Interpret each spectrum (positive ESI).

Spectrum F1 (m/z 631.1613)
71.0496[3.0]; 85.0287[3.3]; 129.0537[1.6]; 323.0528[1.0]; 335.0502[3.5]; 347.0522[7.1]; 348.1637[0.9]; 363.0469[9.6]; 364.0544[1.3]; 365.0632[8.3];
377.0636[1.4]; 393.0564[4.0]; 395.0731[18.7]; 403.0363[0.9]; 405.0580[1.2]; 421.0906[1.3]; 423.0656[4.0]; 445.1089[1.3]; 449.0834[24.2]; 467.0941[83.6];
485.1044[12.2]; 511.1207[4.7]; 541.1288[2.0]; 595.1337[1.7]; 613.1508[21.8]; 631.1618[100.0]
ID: Tentatively COc1cc(-c2cc(=O)c3c(O)c(C4OC(CO)C(O)C(O)C4OC4OC(C)C(O)C(O)C4O)c(O)cc3o2)ccc1O or a related isomer (C28H32O15, [M+Na]+). Class: Flavonoids. RT 309 s.
Peak assignments: m/z 631.1618 C28H32NaO15+ (precursor); m/z 511.1207 C24H24NaO11+ (loss of C4H8O4); m/z 467.0941 C22H20NaO10+ (loss of C6H12O5); m/z 449.0834 C22H18NaO9+ (loss of C6H14O6); m/z 395.0731 C19H16NaO8+; m/z 365.0632 C18H14NaO7+; m/z 363.0469 C18H12NaO7+; m/z 347.0522 C18H12NaO6+

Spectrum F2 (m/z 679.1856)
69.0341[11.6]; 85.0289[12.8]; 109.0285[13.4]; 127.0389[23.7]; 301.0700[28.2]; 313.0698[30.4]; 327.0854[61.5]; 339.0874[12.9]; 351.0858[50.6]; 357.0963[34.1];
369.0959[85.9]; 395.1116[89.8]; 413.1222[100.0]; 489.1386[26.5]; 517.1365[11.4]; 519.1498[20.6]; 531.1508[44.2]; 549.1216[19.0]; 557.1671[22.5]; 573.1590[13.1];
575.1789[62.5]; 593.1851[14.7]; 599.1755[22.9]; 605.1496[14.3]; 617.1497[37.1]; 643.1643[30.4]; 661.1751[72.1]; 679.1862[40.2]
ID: Ion formula C31H35O17+; adduct and structure open. RT 310 s.

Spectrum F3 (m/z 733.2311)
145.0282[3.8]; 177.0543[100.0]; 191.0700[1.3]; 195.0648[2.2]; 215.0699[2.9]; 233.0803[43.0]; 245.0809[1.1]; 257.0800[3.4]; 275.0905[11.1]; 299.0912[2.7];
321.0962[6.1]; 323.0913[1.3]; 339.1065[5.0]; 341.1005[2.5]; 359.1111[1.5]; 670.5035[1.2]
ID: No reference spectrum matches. Candidate ion formulas, none certain: C34H38N4NaO13+ (97% of fragment height). RT 310 s.

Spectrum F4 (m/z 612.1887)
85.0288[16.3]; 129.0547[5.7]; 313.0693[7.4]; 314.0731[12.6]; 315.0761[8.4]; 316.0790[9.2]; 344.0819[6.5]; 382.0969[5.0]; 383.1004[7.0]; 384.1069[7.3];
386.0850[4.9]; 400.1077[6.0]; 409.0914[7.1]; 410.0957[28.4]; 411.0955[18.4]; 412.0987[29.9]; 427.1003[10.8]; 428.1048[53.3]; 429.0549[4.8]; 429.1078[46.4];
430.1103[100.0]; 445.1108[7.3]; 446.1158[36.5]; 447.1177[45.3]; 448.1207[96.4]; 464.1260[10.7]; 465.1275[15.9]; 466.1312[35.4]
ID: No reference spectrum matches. No confident formula. Fragments with one fitting formula: 129.0547 C6H9O3+, 85.0288 C4H5O2+. RT 311 s.

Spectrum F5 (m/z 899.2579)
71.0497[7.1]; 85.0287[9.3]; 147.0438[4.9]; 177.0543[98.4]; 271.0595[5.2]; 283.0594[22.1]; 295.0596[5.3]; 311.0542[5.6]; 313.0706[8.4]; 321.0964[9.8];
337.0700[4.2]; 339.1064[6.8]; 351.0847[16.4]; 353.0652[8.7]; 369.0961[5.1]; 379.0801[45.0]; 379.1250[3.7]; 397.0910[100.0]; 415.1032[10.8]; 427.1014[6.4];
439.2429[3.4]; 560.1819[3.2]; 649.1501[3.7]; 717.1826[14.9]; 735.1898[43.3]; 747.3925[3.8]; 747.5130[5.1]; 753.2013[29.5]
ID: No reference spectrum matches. No confident formula. Neutral losses: C6H10O4 to 753.2013. Fragments with one fitting formula: 85.0287 C4H5O2+. RT 312 s.

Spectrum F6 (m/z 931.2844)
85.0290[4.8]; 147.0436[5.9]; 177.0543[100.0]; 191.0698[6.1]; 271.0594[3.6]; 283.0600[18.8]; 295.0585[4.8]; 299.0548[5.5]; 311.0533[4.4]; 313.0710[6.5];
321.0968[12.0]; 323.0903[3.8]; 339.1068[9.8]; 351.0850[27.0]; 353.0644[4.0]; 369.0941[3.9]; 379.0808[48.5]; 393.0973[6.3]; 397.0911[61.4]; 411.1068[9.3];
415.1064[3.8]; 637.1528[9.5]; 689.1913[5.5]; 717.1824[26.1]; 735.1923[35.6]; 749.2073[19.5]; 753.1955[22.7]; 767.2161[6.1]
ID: C44H51O22+; most likely C44H50O22 as [M+H]+. No structure assigned. Class: Flavonoids. RT 312 s.
Peak assignments: m/z 749.2073 C38H37O16+ (loss of C6H14O6); m/z 735.1923 C37H35O16+ (loss of C7H16O6); m/z 689.1913 C29H37O19+; m/z 411.1068 C22H19O8+; m/z 397.0911 C21H17O8+; m/z 393.0973 C22H17O7+; m/z 379.0808 C21H15O7+; m/z 321.0968 C16H17O7+; m/z 313.0710 C17H13O6+; m/z 299.0548 C16H11O6+; m/z 283.0600 C16H11O5+; m/z 191.0698 C11H11O3+; m/z 177.0543 C10H9O3+; m/z 147.0436 C9H7O2+; m/z 85.0290 C4H5O2+

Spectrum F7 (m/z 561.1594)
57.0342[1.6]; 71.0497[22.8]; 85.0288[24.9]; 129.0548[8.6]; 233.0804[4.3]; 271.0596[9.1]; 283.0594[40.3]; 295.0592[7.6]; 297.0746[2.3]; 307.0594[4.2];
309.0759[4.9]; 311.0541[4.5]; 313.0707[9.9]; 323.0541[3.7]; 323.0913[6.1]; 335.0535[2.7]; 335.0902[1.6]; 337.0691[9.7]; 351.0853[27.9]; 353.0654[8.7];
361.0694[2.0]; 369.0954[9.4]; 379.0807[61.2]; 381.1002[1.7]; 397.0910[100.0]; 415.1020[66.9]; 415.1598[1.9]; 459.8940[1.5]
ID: Ion formula C27H29O13+; adduct and structure open. Class: Flavonoids. RT 312 s.
Peak assignments: m/z 415.1020 C21H19O9+ (loss of C6H10O4); m/z 379.0807 C21H15O7+ (loss of C6H14O6); m/z 353.0654 C19H13O7+; m/z 323.0913 C19H15O5+; m/z 313.0707 C17H13O6+; m/z 309.0759 C18H13O5+; m/z 307.0594 C18H11O5+; m/z 283.0594 C16H11O5+; m/z 271.0596 C15H11O5+; m/z 233.0804 C13H13O4+; m/z 129.0548 C6H9O3+; m/z 85.0288 C4H5O2+; m/z 71.0497 C4H7O+

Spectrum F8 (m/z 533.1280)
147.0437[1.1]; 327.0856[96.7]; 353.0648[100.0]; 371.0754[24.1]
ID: Ion formula C25H25O13+; adduct and structure open. RT 316 s.

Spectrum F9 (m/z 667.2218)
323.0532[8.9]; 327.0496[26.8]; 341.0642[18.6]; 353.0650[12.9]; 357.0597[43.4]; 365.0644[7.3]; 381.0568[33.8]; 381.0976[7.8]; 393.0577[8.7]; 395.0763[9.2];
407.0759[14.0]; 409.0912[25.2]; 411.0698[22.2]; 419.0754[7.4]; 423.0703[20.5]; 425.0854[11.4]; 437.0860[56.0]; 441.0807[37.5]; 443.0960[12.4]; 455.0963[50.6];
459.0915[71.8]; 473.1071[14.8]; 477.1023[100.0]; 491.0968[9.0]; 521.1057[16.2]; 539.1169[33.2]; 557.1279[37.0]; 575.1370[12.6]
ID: Best ion formula, uncertain: C31H39O16+. Another ion of the same compound would help confirm this. Some main peaks are unassigned, so the spectrum may be mixed. RT 316 s.

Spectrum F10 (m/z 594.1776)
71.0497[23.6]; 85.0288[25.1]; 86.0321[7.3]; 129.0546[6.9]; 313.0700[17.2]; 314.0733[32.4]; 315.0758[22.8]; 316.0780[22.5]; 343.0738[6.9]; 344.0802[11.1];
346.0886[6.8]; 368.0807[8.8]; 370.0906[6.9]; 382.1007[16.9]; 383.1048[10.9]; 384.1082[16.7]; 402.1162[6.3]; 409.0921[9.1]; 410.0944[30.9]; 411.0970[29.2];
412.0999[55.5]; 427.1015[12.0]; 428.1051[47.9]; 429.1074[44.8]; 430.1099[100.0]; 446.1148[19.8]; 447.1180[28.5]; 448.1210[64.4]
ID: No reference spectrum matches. No confident formula. Neutral losses: C6H10O4 to 448.1210. Fragments with one fitting formula: 129.0546 C6H9O3+, 85.0288 C4H5O2+, 71.0497 C4H7O+. RT 318 s.

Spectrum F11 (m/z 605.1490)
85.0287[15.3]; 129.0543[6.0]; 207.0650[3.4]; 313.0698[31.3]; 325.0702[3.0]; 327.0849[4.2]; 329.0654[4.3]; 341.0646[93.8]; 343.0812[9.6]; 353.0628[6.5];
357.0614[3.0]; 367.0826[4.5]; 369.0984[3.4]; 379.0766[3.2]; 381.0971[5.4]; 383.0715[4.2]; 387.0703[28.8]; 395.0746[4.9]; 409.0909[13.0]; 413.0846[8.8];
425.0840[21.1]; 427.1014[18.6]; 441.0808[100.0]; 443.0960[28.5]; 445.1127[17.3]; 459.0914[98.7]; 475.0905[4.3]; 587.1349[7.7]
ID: C28H29O15+; most likely C28H28O15 as [M+H]+. No structure assigned. RT 320 s.

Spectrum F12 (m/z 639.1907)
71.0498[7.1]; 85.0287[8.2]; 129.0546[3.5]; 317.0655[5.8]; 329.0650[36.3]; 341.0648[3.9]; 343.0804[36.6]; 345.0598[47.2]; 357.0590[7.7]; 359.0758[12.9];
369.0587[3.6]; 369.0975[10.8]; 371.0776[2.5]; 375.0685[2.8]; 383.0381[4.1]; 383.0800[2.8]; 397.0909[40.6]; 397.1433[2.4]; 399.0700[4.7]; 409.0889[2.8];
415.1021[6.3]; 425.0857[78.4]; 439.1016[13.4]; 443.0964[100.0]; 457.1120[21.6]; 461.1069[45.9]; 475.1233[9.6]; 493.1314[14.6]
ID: Ion formula C29H35O16+; adduct and structure open. RT 320 s.

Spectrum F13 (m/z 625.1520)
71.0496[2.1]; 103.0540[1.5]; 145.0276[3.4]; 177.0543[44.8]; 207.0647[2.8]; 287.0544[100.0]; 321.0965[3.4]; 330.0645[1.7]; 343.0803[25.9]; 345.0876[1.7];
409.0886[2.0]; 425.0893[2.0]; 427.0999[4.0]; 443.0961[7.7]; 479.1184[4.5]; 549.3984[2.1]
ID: Tentatively COc1cc(C=CC(=O)OCC2OC(Oc3cc(O)c4c(=O)cc(-c5ccc(O)c(O)c5)oc4c3)C(O)C(O)C2O)ccc1O or a related isomer (C31H28O14, [M+H]+). Class: Flavonoids. RT 323 s.
Peak assignments: m/z 479.1184 C22H23O12+ (loss of C9H6O2); m/z 287.0544 C15H11O6+; m/z 177.0543 C10H9O3+

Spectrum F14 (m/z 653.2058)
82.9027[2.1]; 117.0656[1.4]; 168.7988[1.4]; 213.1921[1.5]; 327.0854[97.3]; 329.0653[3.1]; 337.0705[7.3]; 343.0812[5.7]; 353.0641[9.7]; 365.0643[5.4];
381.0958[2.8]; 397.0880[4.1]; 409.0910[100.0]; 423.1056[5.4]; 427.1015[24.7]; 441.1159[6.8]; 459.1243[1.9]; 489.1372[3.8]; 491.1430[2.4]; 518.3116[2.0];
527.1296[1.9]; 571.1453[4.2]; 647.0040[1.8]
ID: C30H37O16+; most likely C30H36O16 as [M+H]+. No structure assigned. RT 324 s.

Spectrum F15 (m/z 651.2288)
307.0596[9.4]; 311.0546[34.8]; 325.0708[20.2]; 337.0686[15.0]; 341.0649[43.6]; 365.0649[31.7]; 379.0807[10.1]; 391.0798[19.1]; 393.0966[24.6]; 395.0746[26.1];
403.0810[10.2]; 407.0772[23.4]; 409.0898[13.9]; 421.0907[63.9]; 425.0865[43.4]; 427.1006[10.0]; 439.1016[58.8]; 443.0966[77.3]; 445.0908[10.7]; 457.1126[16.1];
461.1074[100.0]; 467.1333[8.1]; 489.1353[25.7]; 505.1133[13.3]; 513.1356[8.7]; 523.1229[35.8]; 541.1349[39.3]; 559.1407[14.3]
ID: Best ion formula, uncertain: C35H36N2NaO9+. Another ion of the same compound would help confirm this. RT 325 s.
Peak assignments: m/z 541.1349 C28H24NNaO9+•; m/z 523.1229 C28H22NNaO8+•; m/z 505.1133 C28H20NNaO7+•; m/z 467.1333 C25H23O9+ (loss of C10H13N2Na); m/z 461.1074 C23H20NNaO8+•; m/z 457.1126 C24H20NNaO7+•; m/z 445.0908 C23H18NaO8+; m/z 427.1006 C20H20NaO9+; m/z 425.0865 C22H17O9+; m/z 421.0907 C21H18NaO8+; m/z 409.0898 C20H18NaO8+; m/z 407.0772 C22H15O8+; m/z 403.0810 C23H15O7+; m/z 395.0746 C19H16NaO8+; m/z 393.0966 C22H17O7+; m/z 391.0798 C20H16NaO7+; m/z 379.0807 C21H15O7+; m/z 365.0649 C20H13O7+; m/z 341.0649 C18H13O7+; m/z 337.0686 C17H14NaO6+; m/z 325.0708 C18H13O6+; m/z 311.0546 C17H11O6+; m/z 307.0596 C18H11O5+

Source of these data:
Species: Senna alexandrina
Instrument: Orbitrap Fusion
Study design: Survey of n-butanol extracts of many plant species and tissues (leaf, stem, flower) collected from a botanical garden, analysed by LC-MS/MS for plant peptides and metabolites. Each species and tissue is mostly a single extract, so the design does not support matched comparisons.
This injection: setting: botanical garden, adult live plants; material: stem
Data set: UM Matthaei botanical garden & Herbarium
